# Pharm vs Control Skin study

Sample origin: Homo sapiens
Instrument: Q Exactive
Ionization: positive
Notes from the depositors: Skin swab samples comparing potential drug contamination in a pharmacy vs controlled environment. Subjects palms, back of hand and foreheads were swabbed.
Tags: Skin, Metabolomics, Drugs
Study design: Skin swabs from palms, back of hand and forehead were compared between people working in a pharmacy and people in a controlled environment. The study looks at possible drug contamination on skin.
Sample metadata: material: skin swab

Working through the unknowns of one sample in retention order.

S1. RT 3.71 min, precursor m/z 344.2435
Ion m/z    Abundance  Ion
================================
71.050     6          C4H7O+
99.044     40         C5H7O2+
109.065    10         C7H9O+
127.112    26         C8H15O+
155.107    11         C9H15O2+
163.112    12         C11H15O+
187.112    9          C13H15O+
193.122    7
205.123    75
211.133    10         C12H19O3+
223.133    100
273.185    12         C18H25O2+ loss of H9NO3
291.196    53         C18H27O3+ loss of 2 H2O + NH3
309.206    71         C18H29O4+ loss of H2O + NH3
Call: Likely formula C18H30O5 ([M+NH4]+, ion C18H34NO5+). Confidence 0.91.

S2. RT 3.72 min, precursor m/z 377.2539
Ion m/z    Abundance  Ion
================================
69.034     24         C4H5O+
71.050     20         C4H7O+
81.070     19         C6H9+
93.070     33         C7H9+
95.086     24         C7H11+
97.101     26         C7H13+
99.045     31         C5H7O2+
107.086    50         C8H11+
109.065    19         C7H9O+
121.102    22         C9H13+
125.096    100        C8H13O+
127.112    27         C8H15O+
147.118    19         C11H15+
151.113    20         C10H15O+
Call: Ion formula probably C19H37O7+.

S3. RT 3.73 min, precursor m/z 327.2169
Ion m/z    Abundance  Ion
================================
81.070     30         C6H9+
95.086     31         C7H11+
97.065     39         C6H9O+
99.044     70         C5H7O2+
109.065    32         C7H9O+
123.081    35         C8H11O+
125.096    33         C8H13O+
127.112    32         C8H15O+
137.060    56         C8H9O2+
163.112    31         C11H15O+
205.123    100
223.133    88         C13H19O3+
273.185    30         C18H25O2+ loss of 3 H2O
291.196    69         C18H27O3+ loss of 2 H2O
Call: The ion is C18H31O5+. Confidence 0.96.

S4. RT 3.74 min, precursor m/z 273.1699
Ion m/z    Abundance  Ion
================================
55.055     7          C4H7+
75.044     51         C3H7O2+
97.101     22         C7H13+
103.075    100        C5H11O2+
107.086    8          C8H11+
125.071    10
125.096    23         C8H13O+
135.081    8          C9H11O+
153.066    29
181.097    48
183.114    7
189.112    12         C9H17O4+ loss of C5H8O
217.143    8          C11H21O4+ loss of C3H4O
273.169    10         C14H25O5+ precursor
Call: Likely formula C14H24O5 ([M+H]+, ion C14H25O5+). This scan alone may not settle the call. Confidence 0.76.

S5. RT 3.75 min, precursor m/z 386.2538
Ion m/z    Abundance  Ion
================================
99.044     43         C5H7O2+
107.086    15         C8H11+
123.081    18         C8H11O+
125.060    16         C7H9O2+
125.096    32         C8H13O+
167.107    16         C10H15O2+
183.102    22         C10H15O3+
189.128    25         C13H17O+
209.118    22         C12H17O3+
223.134    21         C13H19O3+
293.176    19         C17H25O4+ loss of C3H11NO2
315.196    22         C20H27O3+ loss of H9NO3
333.206    54         C20H29O4+ loss of 2 H2O + NH3
351.217    100        C20H31O5+ loss of H2O + NH3
Call: Ion formula probably C20H36NO6+. Confidence 0.85.

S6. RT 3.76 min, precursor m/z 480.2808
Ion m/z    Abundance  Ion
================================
67.055     15         C5H7+
97.101     40         C7H13+
107.086    12         C8H11+
109.101    43         C8H13+
125.096    55         C8H13O+
155.107    33         C9H15O2+
171.102    21         C9H15O3+
173.118    50         C9H17O3+
189.112    49         C9H17O4+
227.128    85         C12H19O4+
229.144    9          C12H21O4+
245.139    100        C12H21O5+
275.149    63         C13H23O6+
445.243    23         C22H37O9+ loss of H2O + NH3
Call: Ion formula probably C22H42NO10+.

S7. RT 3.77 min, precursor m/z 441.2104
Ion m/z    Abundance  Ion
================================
83.086     4          C6H11+
93.070     2          C7H9+
97.101     2          C7H13+
107.085    2          C8H11+
111.081    5          C7H11O+
125.096    6          C8H13O+
151.112    2          C10H15O+
189.112    6          C9H17O4+
197.079    16         C8H14NaO4+
211.094    15         C9H16NaO4+
231.123    3          C11H19O5+
253.105    7          C11H18NaO5+
267.121    15         C12H20NaO5+
441.210    100        C20H34NaO9+ precursor
Call: Ion formula probably C20H34NaO9+.

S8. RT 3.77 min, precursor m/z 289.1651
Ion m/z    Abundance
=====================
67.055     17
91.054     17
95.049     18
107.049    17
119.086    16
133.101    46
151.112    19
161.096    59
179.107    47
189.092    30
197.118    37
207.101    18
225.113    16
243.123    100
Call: Mass differences fit C2H6O to 243.123. Candidate ion formulas, none certain: C14H25O6+ (score 0.88, explains 100%). If right, neutral C14H24O6, [M+H]+. Under C14H25O6+: main product ions: 243.123 C12H19O5+, 225.113 C12H17O4+, 207.101 C12H15O3+, 197.118 C11H17O3+, 189.092 C12H13O2+, 179.107 C11H15O2+, 161.096 C11H13O+, 151.112 C10H15O+, 133.101 C10H13+, 119.086 C9H11+, 107.049 C7H7O+, 95.049 C6H7O+, 91.054 C7H7+, 67.055 C5H7+. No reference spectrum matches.
